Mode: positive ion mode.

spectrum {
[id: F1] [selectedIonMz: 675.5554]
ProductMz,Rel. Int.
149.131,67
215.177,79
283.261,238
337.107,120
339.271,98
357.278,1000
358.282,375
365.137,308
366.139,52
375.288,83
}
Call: Best ion formula, uncertain: C42H75O6+. Elutes at 8.9 min.
Peak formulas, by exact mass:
  149.131 C11H17+
  283.261 C18H35O2+
  357.278 C24H37O2+
  375.288 C24H39O3+
Possible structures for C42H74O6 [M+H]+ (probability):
  CCCCCCC(O)CCCCCCCCCCC(=O)OC1CCC2(C)C(CCC3C2CC(O)C2(C)C(C(C)CCC(=O)O)CCC32)C1 (in silico) 7%
  CCCCCCC(O)CCCCCCCCCCC(=O)OC1CCC2(C)C(C1)CC(O)C1C2CCC2(C)C(C(C)CCC(=O)O)CCC12 (in silico) 4%
  none of these 89%

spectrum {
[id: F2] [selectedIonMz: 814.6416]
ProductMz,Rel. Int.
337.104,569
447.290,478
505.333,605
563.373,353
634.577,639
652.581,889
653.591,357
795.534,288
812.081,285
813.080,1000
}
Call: Best ion formula, uncertain: C46H88NO10+. Elutes at 8.8 min.

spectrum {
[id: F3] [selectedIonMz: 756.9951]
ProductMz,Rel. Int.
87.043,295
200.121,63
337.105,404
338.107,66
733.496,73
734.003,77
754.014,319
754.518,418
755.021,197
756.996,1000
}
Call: By mass alone: 87.043 C4H7O2+. Elutes at 8.8 min.

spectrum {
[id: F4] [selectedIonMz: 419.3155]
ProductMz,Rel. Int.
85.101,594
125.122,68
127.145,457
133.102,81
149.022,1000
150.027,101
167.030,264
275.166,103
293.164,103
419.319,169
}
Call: Ion formula C26H43O4+; adduct and structure open. A better scan would help confirm this. Much of the strong signal is not assigned to this ion. Elutes at 8.7 min.

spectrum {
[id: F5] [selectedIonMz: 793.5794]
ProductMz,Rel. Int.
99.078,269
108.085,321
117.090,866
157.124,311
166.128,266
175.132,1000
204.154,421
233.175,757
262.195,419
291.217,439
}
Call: Not annotated. Elutes at 8.8 min.

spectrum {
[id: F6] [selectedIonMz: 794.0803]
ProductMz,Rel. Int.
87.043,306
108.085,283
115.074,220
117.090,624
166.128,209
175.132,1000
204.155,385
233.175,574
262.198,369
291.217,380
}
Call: By mass alone: 87.043 C4H7O2+. Elutes at 8.8 min.

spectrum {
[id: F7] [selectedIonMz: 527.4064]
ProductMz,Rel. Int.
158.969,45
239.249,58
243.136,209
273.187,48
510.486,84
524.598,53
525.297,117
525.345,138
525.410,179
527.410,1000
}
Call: Unassigned. Elutes at 9.2 min.

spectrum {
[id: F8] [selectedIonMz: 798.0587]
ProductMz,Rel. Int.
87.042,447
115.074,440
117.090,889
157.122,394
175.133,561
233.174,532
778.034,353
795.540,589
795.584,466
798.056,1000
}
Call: By mass alone: 157.122 C9H17O2+. Elutes at 8.8 min.

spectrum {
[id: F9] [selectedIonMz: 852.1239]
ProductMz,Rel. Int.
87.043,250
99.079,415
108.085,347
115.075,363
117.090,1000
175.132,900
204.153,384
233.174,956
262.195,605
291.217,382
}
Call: By mass alone: 115.075 C6H11O2+, 87.043 C4H7O2+. Elutes at 9.2 min.

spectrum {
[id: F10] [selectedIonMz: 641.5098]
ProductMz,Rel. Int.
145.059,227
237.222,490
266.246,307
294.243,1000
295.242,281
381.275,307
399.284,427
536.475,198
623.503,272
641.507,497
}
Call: Ion C36H69N2O7+, likely [M+H]+ of C36H68N2O7; structure open. Class: Carboxylic acids and derivatives. Elutes at 9.2 min.
Peak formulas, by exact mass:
  145.059 C5H9N2O3+
  266.246 C17H32NO+
  294.243 C18H32NO2+
  295.242 C22H31+
  381.275 C21H37N2O4+
  399.284 C21H39N2O5+
  641.507 precursor
Possible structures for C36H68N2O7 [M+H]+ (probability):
  Topostin D (D640), CCCCCCCCCCCCCC(CC(=O)NCC(=O)NC(CO)C(=O)O)OC(=O)CCCCCCCCCCCC(C)C 14%
  CC(C)CCCCCCCCCCCC(=O)OC(CCCCCCCCCCC(C)C)CC(=O)NCC(=O)NC(CO)C(=O)O 14%
  NAGlySer 15:0/16:0, CCCCCCCCCCCCCCC(=O)OC(CCCCCCCC)CCCCCCC(=O)NCC(=O)NC(CO)C(=O)O 4%
  none of these 68%

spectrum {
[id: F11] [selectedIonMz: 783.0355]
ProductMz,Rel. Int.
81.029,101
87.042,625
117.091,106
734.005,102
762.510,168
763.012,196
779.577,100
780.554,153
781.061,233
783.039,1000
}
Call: By mass alone: 117.091 C6H13O2+. Elutes at 8.9 min.

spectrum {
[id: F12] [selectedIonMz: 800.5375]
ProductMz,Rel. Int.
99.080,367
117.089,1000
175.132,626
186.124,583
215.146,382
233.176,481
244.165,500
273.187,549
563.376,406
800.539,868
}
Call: Best ion formula, uncertain: C43H79NO10P+. A better scan would help confirm this. Elutes at 8.8 min.

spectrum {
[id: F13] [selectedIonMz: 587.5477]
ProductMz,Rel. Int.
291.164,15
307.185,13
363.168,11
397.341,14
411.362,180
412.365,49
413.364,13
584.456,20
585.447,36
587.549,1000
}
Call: Ion formula C36H72N2NaO2+; adduct and structure open. This ion alone may not settle the call. Elutes at 9.0 min.

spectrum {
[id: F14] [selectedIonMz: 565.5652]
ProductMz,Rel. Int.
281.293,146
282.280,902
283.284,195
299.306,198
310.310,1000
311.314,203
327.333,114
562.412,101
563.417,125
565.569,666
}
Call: No annotation. Elutes at 8.9 min.

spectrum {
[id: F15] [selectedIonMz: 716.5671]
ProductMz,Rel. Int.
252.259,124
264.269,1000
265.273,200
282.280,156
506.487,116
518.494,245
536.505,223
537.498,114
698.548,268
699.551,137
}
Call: Ion formula C40H78NO9+; adduct and structure open. Elutes at 8.9 min.

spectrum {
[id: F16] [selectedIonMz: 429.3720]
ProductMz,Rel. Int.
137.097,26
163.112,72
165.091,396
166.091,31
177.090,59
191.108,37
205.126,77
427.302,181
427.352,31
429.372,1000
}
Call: Ion formula C29H49O2+; adduct and structure open. A better scan would help confirm this. Elutes at 9.1 min.
Peak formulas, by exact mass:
  163.112 C11H15O+
  165.091 C10H13O2+
  177.090 C11H13O2+
  429.372 precursor

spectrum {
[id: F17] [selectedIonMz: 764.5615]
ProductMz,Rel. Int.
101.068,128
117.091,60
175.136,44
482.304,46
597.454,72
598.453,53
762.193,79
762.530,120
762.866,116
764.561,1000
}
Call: Ion formula C42H79NNaO9+; adduct and structure open. This ion alone may not settle the call. Elutes at 9.1 min.

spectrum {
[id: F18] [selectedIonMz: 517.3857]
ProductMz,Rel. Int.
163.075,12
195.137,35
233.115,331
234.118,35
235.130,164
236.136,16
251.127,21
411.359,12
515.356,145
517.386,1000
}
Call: Ion C30H54NaO5+, likely [M+Na]+ of C30H54O5; structure open. Elutes at 8.8 min.
Peak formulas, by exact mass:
  195.137 C12H19O2+
  233.115 C12H18NaO3+
  235.130 C12H20NaO3+
  251.127 C14H19O4+
  517.386 precursor

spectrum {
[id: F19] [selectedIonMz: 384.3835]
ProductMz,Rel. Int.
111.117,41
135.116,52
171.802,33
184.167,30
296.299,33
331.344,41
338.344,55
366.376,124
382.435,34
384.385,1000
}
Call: By mass alone: 135.116 C10H15+, 111.117 C8H15+. Elutes at 9.0 min.

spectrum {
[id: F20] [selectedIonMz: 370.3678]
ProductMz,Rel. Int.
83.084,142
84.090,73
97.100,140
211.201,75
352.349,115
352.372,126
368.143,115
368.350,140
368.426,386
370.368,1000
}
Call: Best ion formula, uncertain: C23H48NO2+. Elutes at 8.6 min.

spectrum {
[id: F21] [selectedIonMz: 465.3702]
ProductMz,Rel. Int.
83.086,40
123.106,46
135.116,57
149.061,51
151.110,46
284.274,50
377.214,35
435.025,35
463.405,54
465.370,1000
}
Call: Best ion formula, uncertain: C30H50NaO2+. A better scan would help confirm this. Elutes at 8.6 min.

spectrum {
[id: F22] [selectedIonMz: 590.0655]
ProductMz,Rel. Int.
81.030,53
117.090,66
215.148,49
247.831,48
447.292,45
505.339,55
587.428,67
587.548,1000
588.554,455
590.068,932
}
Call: Reads as inorganic or metal-containing ion. Elutes at 9.1 min.

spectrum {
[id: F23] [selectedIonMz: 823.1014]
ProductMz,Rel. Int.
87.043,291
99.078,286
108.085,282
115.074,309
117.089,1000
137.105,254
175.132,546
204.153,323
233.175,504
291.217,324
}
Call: By mass alone: 87.043 C4H7O2+. Elutes at 9.0 min.

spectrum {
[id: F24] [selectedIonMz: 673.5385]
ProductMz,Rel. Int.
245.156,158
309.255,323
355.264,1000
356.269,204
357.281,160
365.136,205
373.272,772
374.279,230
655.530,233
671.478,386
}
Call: Ion formula C42H73O6+; adduct and structure open. A better scan would help confirm this. Elutes at 8.6 min.

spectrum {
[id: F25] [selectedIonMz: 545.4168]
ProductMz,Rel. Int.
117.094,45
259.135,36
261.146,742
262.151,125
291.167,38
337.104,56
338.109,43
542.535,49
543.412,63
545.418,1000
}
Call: Best ion formula, uncertain: C34H57O5+. A better scan would help confirm this. Elutes at 8.9 min.

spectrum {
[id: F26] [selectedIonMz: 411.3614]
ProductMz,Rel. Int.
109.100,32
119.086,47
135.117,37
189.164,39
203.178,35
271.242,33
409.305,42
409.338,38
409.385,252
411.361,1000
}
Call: Best ion formula, uncertain: C29H47O+. Elutes at 9.2 min.

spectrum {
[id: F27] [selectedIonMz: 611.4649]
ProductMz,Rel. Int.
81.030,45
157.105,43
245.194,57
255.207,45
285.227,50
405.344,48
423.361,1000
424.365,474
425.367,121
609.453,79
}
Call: Ion C39H63O5+, likely [M+H]+ of C39H62O5; structure open. A better scan would help confirm this. Elutes at 8.7 min.
Peak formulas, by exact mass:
  423.361 C30H47O+ (loss of C9H16O4)

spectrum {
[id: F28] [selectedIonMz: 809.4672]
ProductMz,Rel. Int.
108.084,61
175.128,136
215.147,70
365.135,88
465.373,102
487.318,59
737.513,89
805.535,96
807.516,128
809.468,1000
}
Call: Best ion formula, uncertain: C43H69O14+. A better scan would help confirm this. Elutes at 8.7 min.

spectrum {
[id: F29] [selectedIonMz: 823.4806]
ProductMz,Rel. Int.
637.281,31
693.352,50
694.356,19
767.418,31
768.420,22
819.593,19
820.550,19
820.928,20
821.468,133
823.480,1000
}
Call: Ion formula C42H72NaO14+; adduct and structure open. A better scan would help confirm this. Elutes at 8.7 min.

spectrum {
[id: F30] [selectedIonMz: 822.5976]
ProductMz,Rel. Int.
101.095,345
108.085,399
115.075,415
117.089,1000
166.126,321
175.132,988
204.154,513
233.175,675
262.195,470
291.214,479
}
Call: By mass alone: 115.075 C6H11O2+. Elutes at 9.0 min.

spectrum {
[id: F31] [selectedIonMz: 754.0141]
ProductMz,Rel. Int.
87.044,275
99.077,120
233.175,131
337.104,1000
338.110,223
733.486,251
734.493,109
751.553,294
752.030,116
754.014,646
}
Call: By mass alone: 87.044 C4H7O2+. Elutes at 8.8 min.

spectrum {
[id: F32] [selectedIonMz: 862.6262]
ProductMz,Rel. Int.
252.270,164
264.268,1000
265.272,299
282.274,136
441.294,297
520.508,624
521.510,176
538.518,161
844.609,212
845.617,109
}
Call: Probably Hex2Cer 34:1;O2, C46H87NO13, as [M+H]+. Elutes at 8.7 min.
Peak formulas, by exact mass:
  264.268 C18H34N+
  520.508 C34H66NO2+
  538.518 C34H68NO3+
  844.609 C46H86NO12+ (loss of H2O)
  845.617 C46H87NO12+•

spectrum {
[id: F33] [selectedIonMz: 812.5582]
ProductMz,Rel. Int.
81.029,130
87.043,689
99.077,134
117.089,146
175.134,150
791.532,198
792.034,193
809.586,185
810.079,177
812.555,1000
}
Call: By mass alone: 87.043 C4H7O2+. Elutes at 9.0 min.

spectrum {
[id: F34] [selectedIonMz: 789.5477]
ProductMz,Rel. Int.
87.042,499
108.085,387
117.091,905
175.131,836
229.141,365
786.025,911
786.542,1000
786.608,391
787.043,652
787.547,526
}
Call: Best ion formula, uncertain: C46H77O10+. Much of the strong signal is not assigned to this ion. Elutes at 8.8 min.

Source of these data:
Species: Homo sapiens
Instrument: maXis
Material: feces
Study: Danone fermentation study
Accession: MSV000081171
